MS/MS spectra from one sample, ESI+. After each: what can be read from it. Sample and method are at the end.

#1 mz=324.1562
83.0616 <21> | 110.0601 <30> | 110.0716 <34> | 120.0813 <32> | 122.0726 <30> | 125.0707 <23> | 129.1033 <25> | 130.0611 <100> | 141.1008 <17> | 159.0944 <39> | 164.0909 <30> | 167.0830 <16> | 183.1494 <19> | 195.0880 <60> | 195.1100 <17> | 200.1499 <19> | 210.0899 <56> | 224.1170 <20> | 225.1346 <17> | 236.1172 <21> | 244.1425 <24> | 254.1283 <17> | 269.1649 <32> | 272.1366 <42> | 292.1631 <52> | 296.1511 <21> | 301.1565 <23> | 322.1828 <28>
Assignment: Fragments with one fitting formula: 129.1033 C6H13N2O+, 120.0813 C8H10N+, 83.0616 C4H7N2+. Formula candidates: C15H22N3O5+ (score 0.13, explains 81%). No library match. It comes off at 1.0 min.

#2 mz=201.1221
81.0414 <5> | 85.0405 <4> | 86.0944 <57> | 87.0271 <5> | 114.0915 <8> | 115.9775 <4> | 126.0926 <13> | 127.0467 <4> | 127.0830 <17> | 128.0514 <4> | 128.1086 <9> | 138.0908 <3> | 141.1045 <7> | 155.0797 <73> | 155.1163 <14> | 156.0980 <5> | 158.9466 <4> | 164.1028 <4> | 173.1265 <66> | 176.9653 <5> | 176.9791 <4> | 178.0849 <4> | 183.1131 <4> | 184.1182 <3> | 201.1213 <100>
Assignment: Ion C9H17N2O3+, likely [M+H]+ of C9H16N2O3; structure open. A better scan would help confirm this. It comes off at 1.0 min.
Candidates, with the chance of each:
0.31 CC(C)CC1N=C(O)C(CO)N=C1O as [M+H]+
0.07 Ser-Ile, CCC(C)C(NC(=O)C(N)CO)C(=O)O as [M+H-H2O]+
0.62 not listed
Peak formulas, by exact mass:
85.0405 C3H5N2O+
114.0915 C6H12NO+
126.0926 C7H12NO+
138.0908 C8H12NO+
155.0797 C7H11N2O2+
155.1163 C8H15N2O+
173.1265 C8H17N2O2+
183.1131 C9H15N2O2+
201.1213 C9H17N2O3+ precursor

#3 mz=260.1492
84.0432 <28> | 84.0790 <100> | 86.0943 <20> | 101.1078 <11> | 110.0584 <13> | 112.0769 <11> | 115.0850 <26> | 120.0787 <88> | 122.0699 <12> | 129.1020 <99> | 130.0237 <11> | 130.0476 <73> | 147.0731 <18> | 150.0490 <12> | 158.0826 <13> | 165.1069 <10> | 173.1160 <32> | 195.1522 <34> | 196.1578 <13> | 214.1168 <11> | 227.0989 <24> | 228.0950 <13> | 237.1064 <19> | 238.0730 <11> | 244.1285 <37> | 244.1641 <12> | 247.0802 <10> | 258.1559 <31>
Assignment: Tentative composition C12H22NO5+. The call may need more than this one scan. Some main peaks are unassigned, so the spectrum may be mixed. It comes off at 1.0 min.

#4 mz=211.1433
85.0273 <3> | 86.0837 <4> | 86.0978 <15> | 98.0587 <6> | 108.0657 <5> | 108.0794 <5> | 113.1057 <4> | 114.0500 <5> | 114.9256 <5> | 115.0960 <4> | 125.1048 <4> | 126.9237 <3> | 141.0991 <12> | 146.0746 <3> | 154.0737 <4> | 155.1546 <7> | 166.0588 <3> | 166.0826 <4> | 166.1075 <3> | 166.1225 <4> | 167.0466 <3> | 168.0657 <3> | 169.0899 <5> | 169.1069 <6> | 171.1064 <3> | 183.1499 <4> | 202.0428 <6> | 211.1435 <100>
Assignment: The ion is C11H19N2O2+. A better scan would help confirm this. It comes off at 1.0 min.

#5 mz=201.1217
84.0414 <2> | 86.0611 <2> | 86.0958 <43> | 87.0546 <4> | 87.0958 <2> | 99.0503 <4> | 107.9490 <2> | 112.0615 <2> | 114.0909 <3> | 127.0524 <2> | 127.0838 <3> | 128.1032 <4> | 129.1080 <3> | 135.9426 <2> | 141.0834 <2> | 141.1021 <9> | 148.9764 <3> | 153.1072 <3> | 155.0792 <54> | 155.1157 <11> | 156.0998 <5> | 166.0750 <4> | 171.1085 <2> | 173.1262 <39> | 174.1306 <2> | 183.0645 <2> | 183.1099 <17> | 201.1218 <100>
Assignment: The ion is C9H17N2O3+. A better scan would help confirm this. It comes off at 1.0 min.

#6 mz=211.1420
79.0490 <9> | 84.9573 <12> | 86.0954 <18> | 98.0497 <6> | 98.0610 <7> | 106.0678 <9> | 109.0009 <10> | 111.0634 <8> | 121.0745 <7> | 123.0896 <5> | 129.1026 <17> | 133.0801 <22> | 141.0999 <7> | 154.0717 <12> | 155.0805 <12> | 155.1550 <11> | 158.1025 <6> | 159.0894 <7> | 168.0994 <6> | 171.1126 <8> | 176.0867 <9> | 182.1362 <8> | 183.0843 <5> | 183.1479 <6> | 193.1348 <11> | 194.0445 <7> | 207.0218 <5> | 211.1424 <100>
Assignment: Tentative composition C11H19N2O2+. A better scan would help confirm this. It comes off at 1.0 min.

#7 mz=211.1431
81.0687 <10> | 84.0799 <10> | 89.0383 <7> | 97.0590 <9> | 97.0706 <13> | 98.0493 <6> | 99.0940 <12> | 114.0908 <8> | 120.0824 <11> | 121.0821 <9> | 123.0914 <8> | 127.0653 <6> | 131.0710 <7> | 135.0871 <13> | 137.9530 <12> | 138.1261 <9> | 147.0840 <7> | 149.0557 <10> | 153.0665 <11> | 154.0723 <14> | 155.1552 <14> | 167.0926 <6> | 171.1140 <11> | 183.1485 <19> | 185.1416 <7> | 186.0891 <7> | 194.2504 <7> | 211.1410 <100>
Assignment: Losses from the precursor: CO to 183.1485. Fragments with one fitting formula: 155.1552 C9H19N2+, 84.0799 C5H10N+. Formula candidates: C11H19N2O2+ (score 0.22, explains 59%). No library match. It comes off at 1.0 min.

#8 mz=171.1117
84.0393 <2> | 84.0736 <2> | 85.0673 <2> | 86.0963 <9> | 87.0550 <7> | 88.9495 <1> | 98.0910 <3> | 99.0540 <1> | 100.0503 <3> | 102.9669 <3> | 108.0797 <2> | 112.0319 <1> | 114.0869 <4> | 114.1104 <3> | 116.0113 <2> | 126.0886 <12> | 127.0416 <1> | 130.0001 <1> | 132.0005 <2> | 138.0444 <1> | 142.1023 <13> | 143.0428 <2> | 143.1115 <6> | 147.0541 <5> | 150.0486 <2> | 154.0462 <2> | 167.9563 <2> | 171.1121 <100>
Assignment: The ion is C8H15N2O2+. A better scan would help confirm this. It comes off at 1.1 min.

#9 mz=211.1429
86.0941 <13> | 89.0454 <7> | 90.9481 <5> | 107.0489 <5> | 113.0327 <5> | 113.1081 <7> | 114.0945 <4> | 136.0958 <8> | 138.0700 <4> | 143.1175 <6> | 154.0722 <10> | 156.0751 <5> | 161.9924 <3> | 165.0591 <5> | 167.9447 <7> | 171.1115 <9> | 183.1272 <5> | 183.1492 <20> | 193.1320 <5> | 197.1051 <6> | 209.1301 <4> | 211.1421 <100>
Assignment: Tentatively Cyclo(proline-leucine), CC(C)CC1NC(=O)C2CCCN2C1=O or a related isomer (C11H18N2O2, [M+H]+). A better scan would help confirm this. It comes off at 1.1 min.
Candidates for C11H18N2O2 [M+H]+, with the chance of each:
0.52 Cyclo(proline-leucine), CC(C)CC1NC(=O)C2CCCN2C1=O
0.48 not listed
Peak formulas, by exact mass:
107.0489 C7H7O+
113.0327 C4H5N2O2+
113.1081 C6H13N2+
143.1175 C7H15N2O+
171.1115 C8H15N2O2+
183.1492 C10H19N2O+
193.1320 C11H17N2O+
211.1421 C11H19N2O2+ precursor

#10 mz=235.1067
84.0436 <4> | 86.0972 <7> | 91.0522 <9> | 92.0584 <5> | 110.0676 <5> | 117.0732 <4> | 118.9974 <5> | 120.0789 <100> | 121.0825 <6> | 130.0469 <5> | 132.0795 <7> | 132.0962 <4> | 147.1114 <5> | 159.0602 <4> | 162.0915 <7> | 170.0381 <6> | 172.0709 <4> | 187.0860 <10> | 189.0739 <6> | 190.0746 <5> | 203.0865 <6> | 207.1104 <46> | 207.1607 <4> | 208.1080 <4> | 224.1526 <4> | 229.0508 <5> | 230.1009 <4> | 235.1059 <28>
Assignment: Tentative composition C12H15N2O3+. It comes off at 1.1 min.
Candidates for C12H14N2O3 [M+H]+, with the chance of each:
0.14 CYCLO(-PHE-SER), O=C1NC(Cc2ccccc2)C(=O)NC1CO
0.03 4-(3-methylphenyl)-6-oxopiperazine-2-carboxylic acid, Cc1cccc(N2CC(=O)NC(C(=O)O)C2)c1
0.83 not listed
Peak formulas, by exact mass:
120.0789 C8H10N+
132.0795 C9H10N+
162.0915 C10H12NO+
187.0860 C11H11N2O+
207.1104 C11H15N2O2+
235.1059 C12H15N2O3+ precursor

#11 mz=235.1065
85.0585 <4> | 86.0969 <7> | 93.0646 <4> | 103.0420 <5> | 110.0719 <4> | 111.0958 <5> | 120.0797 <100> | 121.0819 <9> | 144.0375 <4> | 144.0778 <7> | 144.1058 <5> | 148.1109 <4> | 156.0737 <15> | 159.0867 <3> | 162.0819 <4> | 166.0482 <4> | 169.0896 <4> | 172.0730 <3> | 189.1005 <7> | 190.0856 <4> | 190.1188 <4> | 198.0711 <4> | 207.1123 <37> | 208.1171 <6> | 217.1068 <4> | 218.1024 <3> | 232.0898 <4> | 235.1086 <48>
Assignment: Ion C12H15N2O3+, likely [M+H]+ of C12H14N2O3; structure open. It comes off at 1.1 min.
Peak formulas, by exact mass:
120.0797 C8H10N+
189.1005 C11H13N2O+
207.1123 C11H15N2O2+
235.1086 C12H15N2O3+ precursor

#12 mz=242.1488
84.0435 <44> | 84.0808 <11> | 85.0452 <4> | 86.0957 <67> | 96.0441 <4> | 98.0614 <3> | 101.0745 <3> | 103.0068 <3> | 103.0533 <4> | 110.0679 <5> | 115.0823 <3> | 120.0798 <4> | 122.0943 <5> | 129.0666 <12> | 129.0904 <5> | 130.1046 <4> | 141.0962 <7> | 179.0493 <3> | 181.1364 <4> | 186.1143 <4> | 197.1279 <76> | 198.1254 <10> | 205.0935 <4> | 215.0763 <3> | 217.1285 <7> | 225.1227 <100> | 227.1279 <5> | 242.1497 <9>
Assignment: Tentatively CC(C)CC1NC(=O)C(CCC(N)=O)NC1=O or a related isomer (C11H19N3O3, [M+H]+). Likely class: Carboxylic acids and derivatives. It comes off at 1.1 min.
Candidates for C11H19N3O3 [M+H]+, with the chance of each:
0.60 CC(C)CC1NC(=O)C(CCC(N)=O)NC1=O
0.03 3-(5-butan-2-yl-3,6-dioxopiperazin-2-yl)propanamide, CCC(C)C1NC(=O)C(CCC(N)=O)NC1=O (in silico)
0.37 not listed
Peak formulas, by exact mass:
84.0435 C4H6NO+
84.0808 C5H10N+
86.0957 C5H12N+
129.0666 C5H9N2O2+
129.0904 C7H13O2+
197.1279 C10H17N2O2+
225.1227 C11H17N2O3+
242.1497 C11H20N3O3+ precursor

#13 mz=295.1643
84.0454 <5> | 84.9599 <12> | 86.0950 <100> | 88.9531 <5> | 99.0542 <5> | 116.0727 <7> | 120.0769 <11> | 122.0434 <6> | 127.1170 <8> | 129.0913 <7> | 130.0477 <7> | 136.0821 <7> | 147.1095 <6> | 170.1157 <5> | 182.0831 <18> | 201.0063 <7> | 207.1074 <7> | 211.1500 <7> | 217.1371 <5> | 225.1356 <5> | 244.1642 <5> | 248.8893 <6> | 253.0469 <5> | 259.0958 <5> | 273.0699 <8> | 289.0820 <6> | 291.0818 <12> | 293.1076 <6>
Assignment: Likely H-Leu-Tyr-OH, CC(C)CC(N)C(=O)NC(Cc1ccc(O)cc1)C(=O)O or a close isomer (C15H22N2O4, [M+H]+). Likely class: Carboxylic acids and derivatives. A better scan would help confirm this. It comes off at 1.1 min.
Candidates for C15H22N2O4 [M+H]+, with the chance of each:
0.23 H-Leu-Tyr-OH, CC(C)CC(N)C(=O)NC(Cc1ccc(O)cc1)C(=O)O
0.11 Ile-Tyr, CCC(C)C(N)C(=O)NC(Cc1ccc(O)cc1)C(=O)O
0.66 not listed
Peak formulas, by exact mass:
84.0454 C4H6NO+
86.0950 C5H12N+
99.0542 C4H7N2O+
122.0434 C3H8NO4+
129.0913 C7H13O2+
170.1157 C9H16NO2+

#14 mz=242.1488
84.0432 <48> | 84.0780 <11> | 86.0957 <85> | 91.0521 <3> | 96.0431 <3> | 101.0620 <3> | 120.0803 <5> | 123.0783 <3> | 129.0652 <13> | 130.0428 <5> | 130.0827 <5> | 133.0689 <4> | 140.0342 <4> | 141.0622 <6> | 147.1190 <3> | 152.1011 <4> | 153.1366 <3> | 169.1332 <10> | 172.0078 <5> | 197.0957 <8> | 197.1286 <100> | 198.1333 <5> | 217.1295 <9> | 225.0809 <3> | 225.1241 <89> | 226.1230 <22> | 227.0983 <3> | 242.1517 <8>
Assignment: Tentatively CC(C)CC1NC(=O)C(CCC(N)=O)NC1=O or a related isomer (C11H19N3O3, [M+H]+). Likely class: Carboxylic acids and derivatives. It comes off at 1.1 min.
Candidates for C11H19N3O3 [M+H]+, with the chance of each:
0.61 CC(C)CC1NC(=O)C(CCC(N)=O)NC1=O
0.03 3-(5-butan-2-yl-3,6-dioxopiperazin-2-yl)propanamide, CCC(C)C1NC(=O)C(CCC(N)=O)NC1=O (in silico)
0.36 not listed
Peak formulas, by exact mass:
84.0432 C4H6NO+
86.0957 C5H12N+
120.0803 C8H10N+
129.0652 C5H9N2O2+
140.0342 C6H6NO3+
152.1011 C4H14N3O3+
169.1332 C9H17N2O+
197.1286 C10H17N2O2+
225.1241 C11H17N2O3+
242.1517 C11H20N3O3+ precursor

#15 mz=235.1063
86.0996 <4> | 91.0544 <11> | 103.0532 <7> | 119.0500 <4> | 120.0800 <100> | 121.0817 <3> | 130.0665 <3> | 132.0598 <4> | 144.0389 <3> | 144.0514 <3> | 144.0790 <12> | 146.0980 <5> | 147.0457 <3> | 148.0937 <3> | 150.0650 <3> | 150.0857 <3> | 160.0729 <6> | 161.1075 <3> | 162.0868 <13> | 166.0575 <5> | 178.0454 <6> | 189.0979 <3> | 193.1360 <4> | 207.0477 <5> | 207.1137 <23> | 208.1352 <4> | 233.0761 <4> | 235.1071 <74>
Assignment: Likely CYCLO(-PHE-SER), O=C1NC(Cc2ccccc2)C(=O)NC1CO or a close isomer (C12H14N2O3, [M+H]+). Likely class: Carboxylic acids and derivatives. It comes off at 1.1 min.
Candidates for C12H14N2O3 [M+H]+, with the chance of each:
0.70 CYCLO(-PHE-SER), O=C1NC(Cc2ccccc2)C(=O)NC1CO
0.30 not listed
Peak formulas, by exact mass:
91.0544 C7H7+
103.0532 C8H7+
120.0800 C8H10N+
144.0790 C10H10N+
207.1137 C11H15N2O2+
235.1071 C12H15N2O3+ precursor

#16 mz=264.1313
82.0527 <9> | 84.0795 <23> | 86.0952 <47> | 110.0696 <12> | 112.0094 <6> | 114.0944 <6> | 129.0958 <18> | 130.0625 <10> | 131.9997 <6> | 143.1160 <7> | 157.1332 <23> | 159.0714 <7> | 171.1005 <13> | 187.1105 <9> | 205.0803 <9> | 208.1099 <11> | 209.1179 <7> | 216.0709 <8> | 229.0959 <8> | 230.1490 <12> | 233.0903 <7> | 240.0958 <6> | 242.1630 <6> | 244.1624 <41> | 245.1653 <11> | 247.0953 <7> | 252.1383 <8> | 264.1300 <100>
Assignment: Ion C11H19N3NaO3+, likely [M+Na]+ of C11H19N3O3; structure open. Likely class: Carboxylic acids and derivatives. This ion alone may not settle the call. It comes off at 1.1 min.
Peak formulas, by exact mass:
84.0795 C5H10N+
86.0952 C5H12N+
130.0625 C7H9NNa+
143.1160 C7H15N2O+
157.1332 C8H17N2O+
233.0903 C10H14N2NaO3+
264.1300 C11H19N3NaO3+ precursor

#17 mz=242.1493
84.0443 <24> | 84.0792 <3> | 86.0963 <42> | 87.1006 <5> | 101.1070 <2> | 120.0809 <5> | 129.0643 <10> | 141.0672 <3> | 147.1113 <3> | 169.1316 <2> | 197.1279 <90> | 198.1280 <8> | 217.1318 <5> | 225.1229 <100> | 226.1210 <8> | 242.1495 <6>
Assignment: Tentatively CC(C)CC1NC(=O)C(CCC(N)=O)NC1=O or a related isomer (C11H19N3O3, [M+H]+). Likely class: Carboxylic acids and derivatives. It comes off at 1.1 min.
Candidates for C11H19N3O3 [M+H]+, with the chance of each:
0.62 CC(C)CC1NC(=O)C(CCC(N)=O)NC1=O
0.03 3-(5-butan-2-yl-3,6-dioxopiperazin-2-yl)propanamide, CCC(C)C1NC(=O)C(CCC(N)=O)NC1=O (in silico)
0.35 not listed
Peak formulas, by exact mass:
84.0443 C4H6NO+
86.0963 C5H12N+
120.0809 C8H10N+
129.0643 C5H9N2O2+
197.1279 C10H17N2O2+
225.1229 C11H17N2O3+
242.1495 C11H20N3O3+ precursor

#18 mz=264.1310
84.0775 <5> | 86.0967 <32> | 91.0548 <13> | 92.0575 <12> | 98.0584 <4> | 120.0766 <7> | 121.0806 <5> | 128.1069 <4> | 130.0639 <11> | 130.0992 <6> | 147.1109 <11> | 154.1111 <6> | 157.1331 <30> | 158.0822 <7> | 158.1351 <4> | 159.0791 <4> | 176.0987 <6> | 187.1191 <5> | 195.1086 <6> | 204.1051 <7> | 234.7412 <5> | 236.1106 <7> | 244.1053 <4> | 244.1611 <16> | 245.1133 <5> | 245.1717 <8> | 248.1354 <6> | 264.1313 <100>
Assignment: Ion C11H19N3NaO3+, likely [M+Na]+ of C11H19N3O3; structure open. Likely class: Carboxylic acids and derivatives. This ion alone may not settle the call. It comes off at 1.1 min.
Peak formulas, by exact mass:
86.0967 C5H12N+
91.0548 C7H7+
128.1069 C7H14NO+
147.1109 C6H15N2O2+
157.1331 C8H17N2O+
158.0822 C7H12NO3+
187.1191 C10H16N2Na+
195.1086 C8H16N2NaO2+
264.1313 C11H19N3NaO3+ precursor

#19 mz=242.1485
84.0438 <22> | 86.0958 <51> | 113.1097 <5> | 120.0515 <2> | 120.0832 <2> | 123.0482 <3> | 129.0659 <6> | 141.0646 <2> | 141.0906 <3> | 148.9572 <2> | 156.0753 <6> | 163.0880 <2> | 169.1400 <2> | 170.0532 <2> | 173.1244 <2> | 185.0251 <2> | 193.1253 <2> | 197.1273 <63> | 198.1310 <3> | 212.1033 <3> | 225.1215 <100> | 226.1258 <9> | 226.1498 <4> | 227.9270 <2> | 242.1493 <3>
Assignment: Tentatively CC(C)CC1NC(=O)C(CCC(N)=O)NC1=O or a related isomer (C11H19N3O3, [M+H]+). Likely class: Carboxylic acids and derivatives. It comes off at 1.2 min.
Candidates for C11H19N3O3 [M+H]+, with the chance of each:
0.61 CC(C)CC1NC(=O)C(CCC(N)=O)NC1=O
0.03 3-(5-butan-2-yl-3,6-dioxopiperazin-2-yl)propanamide, CCC(C)C1NC(=O)C(CCC(N)=O)NC1=O (in silico)
0.36 not listed
Peak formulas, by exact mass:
84.0438 C4H6NO+
86.0958 C5H12N+
129.0659 C5H9N2O2+
156.0753 C6H10N3O2+
197.1273 C10H17N2O2+
225.1215 C11H17N2O3+
242.1493 C11H20N3O3+ precursor

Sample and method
Study organism: Escherichia coli
Mass spectrometer: maXis 4G
Run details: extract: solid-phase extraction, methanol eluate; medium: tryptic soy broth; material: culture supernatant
Study: AMG Bloom Attack
Repository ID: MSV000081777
